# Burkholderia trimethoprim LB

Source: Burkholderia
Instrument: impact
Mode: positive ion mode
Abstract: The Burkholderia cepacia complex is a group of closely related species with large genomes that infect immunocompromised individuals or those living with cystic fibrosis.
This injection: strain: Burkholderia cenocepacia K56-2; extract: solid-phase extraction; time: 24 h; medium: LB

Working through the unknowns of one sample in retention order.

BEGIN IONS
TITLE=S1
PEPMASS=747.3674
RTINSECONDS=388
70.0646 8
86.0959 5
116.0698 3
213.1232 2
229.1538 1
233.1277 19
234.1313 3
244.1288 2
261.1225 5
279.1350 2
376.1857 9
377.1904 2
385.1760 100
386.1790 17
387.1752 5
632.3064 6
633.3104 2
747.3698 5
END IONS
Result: The ion is C39H51N6O9+. Class: Polypeptides. This scan alone may not settle the call.
Peak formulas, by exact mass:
  m/z 747.3698 C39H51N6O9+ (precursor)
  m/z 632.3064 C34H42N5O7+ (loss of C5H9NO2)
  m/z 376.1857 C19H26N3O5+
  m/z 261.1225 C14H17N2O3+
  m/z 233.1277 C13H17N2O2+
  m/z 86.0959 C5H12N+
  m/z 70.0646 C4H8N+

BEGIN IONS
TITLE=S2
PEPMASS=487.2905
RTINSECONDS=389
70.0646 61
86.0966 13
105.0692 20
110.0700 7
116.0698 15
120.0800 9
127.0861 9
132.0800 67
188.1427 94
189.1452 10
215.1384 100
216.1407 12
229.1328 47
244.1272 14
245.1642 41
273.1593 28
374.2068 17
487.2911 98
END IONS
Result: Ion C26H39N4O5+, likely [M+H]+ of C26H38N4O5; structure open. This scan alone may not settle the call.
Peak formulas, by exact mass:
  m/z 487.2911 C26H39N4O5+ (precursor)
  m/z 374.2068 C20H28N3O4+ (loss of C6H11NO)
  m/z 273.1593 C16H21N2O2+
  m/z 245.1642 C15H21N2O+
  m/z 244.1272 C10H18N3O4+
  m/z 229.1328 C14H17N2O+
  m/z 215.1384 C10H19N2O3+
  m/z 188.1427 C13H18N+
  m/z 132.0800 C9H10N+
  m/z 127.0861 C6H11N2O+
  m/z 120.0800 C8H10N+
  m/z 116.0698 C5H10NO2+
  m/z 110.0700 C5H8N3+
  m/z 105.0692 C8H9+
  m/z 86.0966 C5H12N+
  m/z 70.0646 C4H8N+

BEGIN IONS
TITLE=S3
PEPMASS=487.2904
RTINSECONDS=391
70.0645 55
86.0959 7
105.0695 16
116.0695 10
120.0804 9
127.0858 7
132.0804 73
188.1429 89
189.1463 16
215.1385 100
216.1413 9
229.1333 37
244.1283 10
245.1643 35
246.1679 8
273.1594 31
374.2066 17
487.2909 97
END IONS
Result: Ion C26H39N4O5+, likely [M+H]+ of C26H38N4O5; structure open. This scan alone may not settle the call.
Peak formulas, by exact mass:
  m/z 487.2909 C26H39N4O5+ (precursor)
  m/z 374.2066 C20H28N3O4+ (loss of C6H11NO)
  m/z 273.1594 C16H21N2O2+
  m/z 245.1643 C15H21N2O+
  m/z 244.1283 C10H18N3O4+
  m/z 229.1333 C14H17N2O+
  m/z 215.1385 C10H19N2O3+
  m/z 188.1429 C13H18N+
  m/z 132.0804 C9H10N+
  m/z 127.0858 C6H11N2O+
  m/z 120.0804 C8H10N+
  m/z 116.0695 C5H10NO2+
  m/z 105.0695 C8H9+
  m/z 86.0959 C5H12N+
  m/z 70.0645 C4H8N+

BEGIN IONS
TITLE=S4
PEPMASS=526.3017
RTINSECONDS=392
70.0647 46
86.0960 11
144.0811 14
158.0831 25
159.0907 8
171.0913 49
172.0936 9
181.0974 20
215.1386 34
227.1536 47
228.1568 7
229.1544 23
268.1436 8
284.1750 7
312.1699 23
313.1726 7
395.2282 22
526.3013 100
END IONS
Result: Best ion formula, uncertain: C28H40N5O5+.
Possible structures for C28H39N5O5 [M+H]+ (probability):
  CC(C)CC1NC(C(=O)NCC(=O)N2CCCC2C(=O)NC(C(=O)O)C(C)C)Cc2c[nH]c3cccc1c23 (in silico) (0.11)
  not listed (0.89)
Peak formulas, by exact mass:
  m/z 526.3013 C28H40N5O5+ (precursor)
  m/z 395.2282 C19H31N4O5+ (loss of C9H9N)
  m/z 312.1699 C18H22N3O2+
  m/z 284.1750 C17H22N3O+
  m/z 268.1436 C16H18N3O+
  m/z 229.1544 C11H21N2O3+
  m/z 227.1536 C15H19N2+
  m/z 215.1386 C10H19N2O3+
  m/z 171.0913 C11H11N2+
  m/z 159.0907 C10H11N2+
  m/z 158.0831 C10H10N2+•
  m/z 144.0811 C10H10N+
  m/z 86.0960 C5H12N+
  m/z 70.0647 C4H8N+

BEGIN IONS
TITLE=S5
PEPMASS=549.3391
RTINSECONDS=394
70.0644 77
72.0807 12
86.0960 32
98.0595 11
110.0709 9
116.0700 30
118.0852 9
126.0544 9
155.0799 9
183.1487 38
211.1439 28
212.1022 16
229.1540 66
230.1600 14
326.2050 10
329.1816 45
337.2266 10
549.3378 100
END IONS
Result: By mass alone: 118.0852 C5H12NO2+, 116.0700 C5H10NO2+, 86.0960 C5H12N+, 72.0807 C4H10N+, 70.0644 C4H8N+. Possible markers: 86.0960 (leucine or isoleucine immonium), 70.0644 (proline immonium).

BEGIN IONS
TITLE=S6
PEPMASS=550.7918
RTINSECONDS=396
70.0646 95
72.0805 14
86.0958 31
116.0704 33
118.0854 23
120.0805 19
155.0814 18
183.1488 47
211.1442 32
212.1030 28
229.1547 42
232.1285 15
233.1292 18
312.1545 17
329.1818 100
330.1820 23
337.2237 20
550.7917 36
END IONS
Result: By mass alone: 120.0805 C8H10N+, 118.0854 C5H12NO2+, 116.0704 C5H10NO2+, 86.0958 C5H12N+, 72.0805 C4H10N+, 70.0646 C4H8N+. Possible markers: 120.0805 (phenylalanine immonium), 86.0958 (leucine or isoleucine immonium), 70.0646 (proline immonium).

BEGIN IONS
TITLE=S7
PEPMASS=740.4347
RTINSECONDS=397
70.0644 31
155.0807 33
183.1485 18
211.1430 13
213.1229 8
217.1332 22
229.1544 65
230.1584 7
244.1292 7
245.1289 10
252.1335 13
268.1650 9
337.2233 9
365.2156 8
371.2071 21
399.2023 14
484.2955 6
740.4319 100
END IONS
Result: Best ion formula, uncertain: C38H58N7O8+.
Peak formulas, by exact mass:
  m/z 740.4319 C38H58N7O8+ (precursor)
  m/z 399.2023 C21H27N4O4+
  m/z 371.2071 C20H27N4O3+
  m/z 268.1650 C13H22N3O3+
  m/z 252.1335 C12H18N3O3+
  m/z 229.1544 C11H21N2O3+
  m/z 217.1332 C13H17N2O+
  m/z 213.1229 C10H17N2O3+
  m/z 211.1430 C11H19N2O2+
  m/z 183.1485 C10H19N2O+
  m/z 155.0807 C7H11N2O2+
  m/z 70.0644 C4H8N+

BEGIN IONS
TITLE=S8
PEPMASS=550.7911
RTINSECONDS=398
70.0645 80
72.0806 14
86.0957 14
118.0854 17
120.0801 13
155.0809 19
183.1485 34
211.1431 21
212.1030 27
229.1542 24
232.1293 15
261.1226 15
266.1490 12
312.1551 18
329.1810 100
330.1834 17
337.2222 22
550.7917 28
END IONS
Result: By mass alone: 155.0809 C7H11N2O2+, 120.0801 C8H10N+, 118.0854 C5H12NO2+, 86.0957 C5H12N+, 72.0806 C4H10N+, 70.0645 C4H8N+. Possible markers: 70.0645 (proline immonium).
